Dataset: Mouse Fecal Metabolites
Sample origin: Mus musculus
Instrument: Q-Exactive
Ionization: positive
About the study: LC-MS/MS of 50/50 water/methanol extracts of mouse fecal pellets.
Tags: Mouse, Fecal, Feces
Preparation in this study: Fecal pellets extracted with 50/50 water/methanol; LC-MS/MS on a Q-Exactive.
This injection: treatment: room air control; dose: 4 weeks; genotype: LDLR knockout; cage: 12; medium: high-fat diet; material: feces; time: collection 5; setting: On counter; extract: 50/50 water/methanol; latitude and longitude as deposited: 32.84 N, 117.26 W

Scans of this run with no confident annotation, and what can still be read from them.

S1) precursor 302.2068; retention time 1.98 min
72.0810 100 C4H10N+
86.0964 62 C5H12N+
197.0809 49
143.1199 44
70.0654 39 C4H8N+
159.0916 34 C10H11N2+ loss of C4H17NO4
171.1153 28
121.0286 27 C7H5O2+ loss of C7H23N3O2
157.1335 21 C8H17N2O+ loss of C6H11NO3
144.1021 21 C7H14NO2+ loss of C7H14N2O2
287.1382 20
285.1841 19
132.1020 18 C6H14NO2+ loss of C8H14N2O2
120.0809 18 C8H10N+ loss of C6H18N2O4
267.1739 18
84.0816 15 C5H10N+
203.1424 13
129.1039 12
144.0828 11
130.0881 11
132.0825 10
239.1830 10
185.1328 10
188.0742 9
153.0929 9
84.0452 9 C4H6NO+
143.0875 9
116.0719 8 C5H10NO2+ loss of C9H18N2O2
Interpretation: Tentative composition C14H28N3O4+. Estimated probability 0.56.
Chance of each structure for C14H27N3O4 [M+H]+: 0.15 Val-Ala-Leu, CC(C)CC(NC(=O)C(C)NC(=O)C(N)C(C)C)C(=O)O; 0.06 Ala-Val-Leu, CC(C)CC(NC(=O)C(NC(=O)C(C)N)C(C)C)C(=O)O; 0.04 Val-Ala-Ile, CCC(C)C(NC(=O)C(C)NC(=O)C(N)C(C)C)C(=O)O; 0.04 Ala-Val-Ile, CCC(C)C(NC(=O)C(NC(=O)C(C)N)C(C)C)C(=O)O; 0.04 Gly-Ile-Ile, CCC(C)C(NC(=O)C(NC(=O)CN)C(C)CC)C(=O)O; 0.67 not listed

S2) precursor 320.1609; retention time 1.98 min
133.0320 100 C5H9O2S+ loss of C8H17N3O2
70.0654 48 C4H8N+
116.0706 46 C5H10NO2+
127.0867 34 C6H11N2O+ loss of C7H15NO3S
86.0965 27 C5H12N+
120.0809 22 C8H10N+
189.0690 20 C7H13N2O2S+ loss of C6H13NO2
87.0263 17 C4H7S+
155.0837 16
177.1024 14 C10H13N2O+ loss of C3H13NO3S
85.0396 12 C3H5N2O+
72.0811 10 C4H10N+
84.0809 9 C5H10N+
61.0115 8 C2H5S+
143.1198 8
125.0962 7 C8H13O+ loss of C5H13N3O3S
285.1223 7
267.1779 6
129.1040 5
110.0727 5
263.1429 5 C11H23N2O3S+ loss of C2H3NO
85.0294 5 C4H5O2+
107.0871 4
303.2007 4
320.1646 4 C13H26N3O4S+ (precursor)
Interpretation: Tentative composition C13H26N3O4S+. Estimated probability 0.63.

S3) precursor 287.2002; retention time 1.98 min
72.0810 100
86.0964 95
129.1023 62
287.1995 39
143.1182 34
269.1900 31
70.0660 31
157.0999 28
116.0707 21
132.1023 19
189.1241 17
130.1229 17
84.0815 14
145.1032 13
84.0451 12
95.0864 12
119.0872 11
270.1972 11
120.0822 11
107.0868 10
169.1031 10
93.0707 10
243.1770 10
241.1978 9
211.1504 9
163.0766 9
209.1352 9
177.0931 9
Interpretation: Precursor loses H2O to 269.1900. Fragments with one fitting formula: 107.0868 C8H11+, 95.0864 C7H11+, 93.0707 C7H9+, 86.0964 C5H12N+, 84.0815 C5H10N+, 84.0451 C4H6NO+, 72.0810 C4H10N+, 70.0660 C4H8N+. Commonly read as 86.0964 (leucine or isoleucine immonium), 70.0660 (proline immonium), though other structures fit.

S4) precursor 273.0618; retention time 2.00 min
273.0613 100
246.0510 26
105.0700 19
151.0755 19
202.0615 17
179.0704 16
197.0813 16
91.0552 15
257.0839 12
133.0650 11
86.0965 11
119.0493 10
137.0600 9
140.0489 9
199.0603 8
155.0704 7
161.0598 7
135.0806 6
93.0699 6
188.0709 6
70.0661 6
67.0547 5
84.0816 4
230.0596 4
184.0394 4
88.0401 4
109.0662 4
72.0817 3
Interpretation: Likely formula C12H8N4O4 ([M+H]+, ion C12H9N4O4+).

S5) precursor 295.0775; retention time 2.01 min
295.0773 100 C10H19N2O4S2+ (precursor)
212.0047 70 C5H10NO4S2+ loss of C5H9N
126.0221 50 C2H8NO3S+ loss of C8H11NOS
108.0114 33 C2H6NO2S+ loss of C8H13NO2S
142.0686 21 C7H12NS+ loss of C3H7NO4S
58.9954 12 C2H3S+
86.9899 11 C3H3OS+
193.9941 8 C5H8NO3S2+ loss of C5H11NO
86.0964 6 C5H12N+
213.0075 5
214.0002 4 C8H8NO2S2+ loss of C2H11NO2
84.0809 4 C5H10N+
72.0810 4 C4H10N+
86.0060 3 C3H4NS+
Interpretation: Likely formula C10H18N2O4S2 ([M+H]+, ion C10H19N2O4S2+). Estimated probability 0.81.
Chance of each structure for C10H18N2O4S2 [M+H]+: 0.48 CCC(C)C1=NC(C(=O)NCCS(=O)(=O)O)CS1; 0.52 not listed

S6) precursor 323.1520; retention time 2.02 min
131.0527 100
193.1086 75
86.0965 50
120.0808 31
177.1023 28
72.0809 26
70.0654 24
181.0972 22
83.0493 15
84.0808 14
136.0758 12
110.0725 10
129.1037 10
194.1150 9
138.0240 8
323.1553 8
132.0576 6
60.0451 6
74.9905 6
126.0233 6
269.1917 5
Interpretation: Fragments with one fitting formula: 120.0808 C8H10N+, 86.0965 C5H12N+, 84.0808 C5H10N+, 72.0809 C4H10N+, 70.0654 C4H8N+, 60.0451 C2H6NO+. Commonly read as 120.0808 (phenylalanine immonium), 86.0965 (leucine or isoleucine immonium), 70.0654 (proline immonium), though other structures fit.

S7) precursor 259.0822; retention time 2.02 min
259.0820 100 C12H11N4O3+ (precursor)
232.0714 13 C11H10N3O3+ loss of HCN
188.0820 12 C10H10N3O+ loss of C2HNO2
170.0713 2 C10H8N3+ loss of C2H3NO3
233.0744 2
216.0775 2 C11H10N3O2+ loss of HNCO
214.0613 2 C11H8N3O2+ loss of CH3NO
189.0883 2
234.0875 1
86.0965 1
202.0196 1
84.0813 1
130.0667 1
241.0756 1
232.0496 1
72.0814 1
206.0940 1
70.0657 1
Interpretation: Likely formula C12H10N4O3 ([M+H]+, ion C12H11N4O3+). Estimated probability 0.84.
Chance of each structure for C12H10N4O3 [M+H]+: 0.17 11-hydroxylumichrome, Cc1cc2nc3[nH]c(=O)[nH]c(=O)c3nc2cc1CO; 0.04 8-methoxy-7-methyl-1H-benzo[g]pteridine-2,4-dione, COc1cc2nc3[nH]c(=O)[nH]c(=O)c3nc2cc1C; 0.03 8-(hydroxymethyl)-7-methyl-1H-benzo[g]pteridine-2,4-dione, Cc1cc2nc3c(=O)[nH]c(=O)nc-3[nH]c2cc1CO (in silico); 0.76 not listed

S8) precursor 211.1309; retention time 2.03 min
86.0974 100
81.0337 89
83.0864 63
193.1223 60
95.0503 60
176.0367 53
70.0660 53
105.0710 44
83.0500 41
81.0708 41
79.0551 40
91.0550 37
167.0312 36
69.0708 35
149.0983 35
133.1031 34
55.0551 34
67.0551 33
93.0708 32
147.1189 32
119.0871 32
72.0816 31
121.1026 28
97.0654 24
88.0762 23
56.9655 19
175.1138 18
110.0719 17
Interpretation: Fragments with one fitting formula: 88.0762 C4H10NO+, 86.0974 C5H12N+, 83.0864 C6H11+, 72.0816 C4H10N+, 69.0708 C5H9+, 55.0551 C4H7+. Commonly read as 86.0974 (leucine or isoleucine immonium), though other structures fit.

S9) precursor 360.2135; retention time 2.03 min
72.0810 100 C4H10N+
86.0964 64 C5H12N+
229.1179 37 C10H17N2O4+ loss of C6H13NO2
201.1236 36 C9H17N2O3+ loss of C7H13NO3
243.1334 21 C11H19N2O4+ loss of C5H11NO2
70.0653 17 C4H8N+
102.0550 14 C4H8NO2+
132.1021 12 C6H14NO2+
120.0808 10 C8H10N+
197.1289 9 C10H17N2O2+ loss of C6H13NO4
215.1389 8 C10H19N2O3+ loss of C6H11NO3
185.1653 8 C10H21N2O+ loss of C6H9NO5
84.0454 7 C4H6NO+
231.1745 7
84.0809 6 C5H10N+
230.1223 5
73.0850 5
183.1159 5 C14H15+ loss of C2H15N3O6
129.1039 5
116.0721 4
202.1300 4
Interpretation: Likely formula C16H29N3O6 ([M+H]+, ion C16H30N3O6+). Estimated probability 0.99.
Chance of each structure for C16H29N3O6 [M+H]+: 0.07 Val-Glu-Ile, CCC(C)C(NC(=O)C(CCC(=O)O)NC(=O)C(N)C(C)C)C(=O)O; 0.03 Glu-Val-Ile, CCC(C)C(NC(=O)C(NC(=O)C(N)CCC(=O)O)C(C)C)C(=O)O; 0.90 not listed

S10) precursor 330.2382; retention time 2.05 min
86.0964 100 C5H12N+
185.1650 76 C10H21N2O+ loss of C6H11NO3
72.0810 70 C4H10N+
213.1599 35 C11H21N2O2+ loss of C5H11NO2
70.0654 14 C4H8N+
186.1685 10
231.1699 9 C11H23N2O3+ loss of C5H9NO
173.1312 9 C13H17+ loss of C3H15N3O4
181.1336 8 C10H17N2O+ loss of C6H15NO3
201.1237 6 C9H17N2O3+ loss of C7H15NO
87.1007 6
233.1499 5 C10H21N2O4+ loss of C6H11N
129.1040 5
214.1636 5
74.0602 5 C3H8NO+
Interpretation: Likely formula C16H31N3O4 ([M+H]+, ion C16H32N3O4+). Estimated probability 0.99.
Chance of each structure for C16H31N3O4 [M+H]+: 0.11 Leu-Val-Val, CC(C)CC(N)C(=O)NC(C(=O)NC(C(=O)O)C(C)C)C(C)C; 0.05 Ile-Val-Val, CCC(C)C(N)C(=O)NC(C(=O)NC(C(=O)O)C(C)C)C(C)C; 0.05 Val-Ile-Val, CCC(C)C(NC(=O)C(N)C(C)C)C(=O)NC(C(=O)O)C(C)C; 0.03 Val-Leu-Val, CC(C)CC(NC(=O)C(N)C(C)C)C(=O)NC(C(=O)O)C(C)C; 0.76 not listed

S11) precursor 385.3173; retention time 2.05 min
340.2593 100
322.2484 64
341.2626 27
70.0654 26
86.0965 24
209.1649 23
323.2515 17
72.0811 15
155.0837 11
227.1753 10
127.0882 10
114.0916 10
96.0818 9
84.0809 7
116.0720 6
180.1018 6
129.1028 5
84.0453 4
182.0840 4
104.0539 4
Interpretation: Precursor loses C2H7N to 340.2593. Fragments with one fitting formula: 96.0818 C6H10N+, 86.0965 C5H12N+, 84.0809 C5H10N+, 72.0811 C4H10N+, 70.0654 C4H8N+. Commonly read as 86.0965 (leucine or isoleucine immonium), 70.0654 (proline immonium), though other structures fit.

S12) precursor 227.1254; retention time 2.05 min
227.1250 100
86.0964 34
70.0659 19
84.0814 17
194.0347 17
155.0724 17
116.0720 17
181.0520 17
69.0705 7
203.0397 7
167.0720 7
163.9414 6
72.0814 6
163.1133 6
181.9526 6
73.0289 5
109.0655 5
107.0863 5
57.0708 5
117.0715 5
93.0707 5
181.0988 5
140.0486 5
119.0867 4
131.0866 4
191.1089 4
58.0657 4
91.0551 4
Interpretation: Fragments with one fitting formula: 86.0964 C5H12N+, 84.0814 C5H10N+, 73.0289 C3H5O2+, 72.0814 C4H10N+, 69.0705 C5H9+, 58.0657 C3H8N+, 57.0708 C4H9+. Commonly read as 86.0964 (leucine or isoleucine immonium), 84.0814 (lysine or pipecolate immonium), though other structures fit.

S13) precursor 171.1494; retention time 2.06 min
171.1491 100 C9H19N2O+ (precursor)
89.0709 86 C3H9N2O+ loss of C6H10
72.0446 49 C3H6NO+ loss of C6H13N
148.9771 42
150.0143 38
125.0963 24 C8H13O+ loss of CH6N2
97.1011 24 C7H13+ loss of C2H6N2O
122.0193 23
83.0856 21 C6H11+ loss of C3H8N2O
130.9664 17
57.0340 14 C3H5O+ loss of C6H14N2
55.0547 12 C4H7+ loss of C5H12N2O
143.1071 10
125.9627 10
132.0036 8
111.0805 7 C7H11O+ loss of C2H8N2
85.0656 7 C5H9O+ loss of C4H10N2
107.9515 7
109.1022 6 C8H13+ loss of CH6N2O
107.0868 5 C8H11+ loss of CH8N2O
89.9407 5
69.0705 4 C5H9+ loss of C4H10N2O
81.0704 4 C6H9+ loss of C3H10N2O
86.0970 4 C5H12N+ loss of C4H7NO
149.9417 4
126.0925 4 C7H12NO+ loss of C2H7N
Interpretation: Tentatively 3-Cyclohexyl-1,1-dimethylurea, CN(C)C(=O)NC1CCCCC1 (C9H18N2O, [M+H]+). Estimated probability 0.60.
Chance of each structure for C9H18N2O [M+H]+: 0.60 3-Cyclohexyl-1,1-dimethylurea, CN(C)C(=O)NC1CCCCC1; 0.40 not listed

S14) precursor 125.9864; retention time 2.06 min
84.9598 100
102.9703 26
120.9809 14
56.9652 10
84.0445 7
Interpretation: Reads as calcium adduct ion (CaC3H4NO2+). Estimated probability 0.65.

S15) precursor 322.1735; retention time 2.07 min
72.0810 100 C4H10N+
120.0809 98 C8H10N+
177.1023 71 C10H13N2O+ loss of C6H11NO3
86.0965 64 C5H12N+
124.0759 62 C7H10NO+ loss of C9H14N2O3
70.0660 40 C4H8N+
131.0527 32
181.1001 31 C14H13+ loss of C2H11N3O4
166.0862 27 C9H12NO2+ loss of C7H12N2O2
193.1091 26
122.0602 26 C7H8NO+
193.1419 25
102.0926 24 C5H12NO+
84.0809 19 C5H10N+
223.1075 17 C11H15N2O3+ loss of C5H9NO
129.1025 17 C6H13N2O+ loss of C10H11NO3
205.0983 16 C11H13N2O2+ loss of C5H11NO2
123.1184 15
138.0935 13
110.0726 13
157.0994 12
116.0722 11
130.0879 11
118.0877 10
69.0705 9 C5H9+
217.1579 9 C15H21O+ loss of CH3N3O3
136.0774 9
81.0705 8 C6H9+
Interpretation: Likely formula C16H23N3O4 ([M+H]+, ion C16H24N3O4+). This scan alone may not settle the call. Estimated probability 0.71.

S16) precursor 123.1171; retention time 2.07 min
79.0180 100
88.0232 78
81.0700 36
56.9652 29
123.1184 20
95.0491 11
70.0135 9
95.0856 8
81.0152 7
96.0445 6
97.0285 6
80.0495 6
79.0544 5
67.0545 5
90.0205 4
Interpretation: Tentative composition C9H15+. Much of the strong signal is not assigned to this ion.

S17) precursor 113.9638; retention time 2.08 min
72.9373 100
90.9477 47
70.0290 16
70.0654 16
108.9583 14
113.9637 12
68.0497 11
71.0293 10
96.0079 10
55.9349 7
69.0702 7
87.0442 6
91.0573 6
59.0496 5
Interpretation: Reads as iron adduct ion (FeC2H4NO+). Estimated probability 0.97.

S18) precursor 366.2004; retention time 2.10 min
136.0777 100
173.1313 62 C13H17+ loss of C5H11N3O5
86.0974 60 C5H12N+
70.0654 55 C4H8N+
207.1162 51 C16H15+ loss of C2H13N3O5
72.0810 39 C4H10N+
124.0760 24 C7H10NO+
120.0824 19
84.0809 18 C5H10N+
201.1273 18 C14H17O+ loss of C4H11N3O4
110.0714 16 C5H8N3+
84.0453 14 C4H6NO+
74.0610 12 C3H8NO+
235.1109 12 C17H15O+ loss of CH13N3O4
129.1040 11
348.2616 11
116.0718 10 C5H10NO2+
137.0813 10
101.0719 9 C4H9N2O+
349.2064 9
208.1195 9
95.0860 7 C7H11+
60.0449 6 C2H6NO+
81.0706 5 C6H9+
122.0611 5 C7H8NO+
102.0560 5 C4H8NO2+
330.2447 5
174.1334 4
Interpretation: Composition C18H28N3O5+; not identified further. Estimated probability 1.00.

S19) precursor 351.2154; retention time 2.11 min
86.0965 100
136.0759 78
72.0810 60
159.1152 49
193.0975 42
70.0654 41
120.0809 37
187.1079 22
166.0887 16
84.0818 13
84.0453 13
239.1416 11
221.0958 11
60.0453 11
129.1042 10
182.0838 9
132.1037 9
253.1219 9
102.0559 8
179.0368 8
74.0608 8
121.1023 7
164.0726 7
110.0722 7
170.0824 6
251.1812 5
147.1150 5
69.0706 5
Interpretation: Fragments with one fitting formula: 121.1023 C9H13+, 120.0809 C8H10N+, 102.0559 C4H8NO2+, 86.0965 C5H12N+, 84.0818 C5H10N+, 84.0453 C4H6NO+, 74.0608 C3H8NO+, 72.0810 C4H10N+, 70.0654 C4H8N+, 60.0453 C2H6NO+. Commonly read as 120.0809 (phenylalanine immonium), 86.0965 (leucine or isoleucine immonium), 70.0654 (proline immonium), though other structures fit.
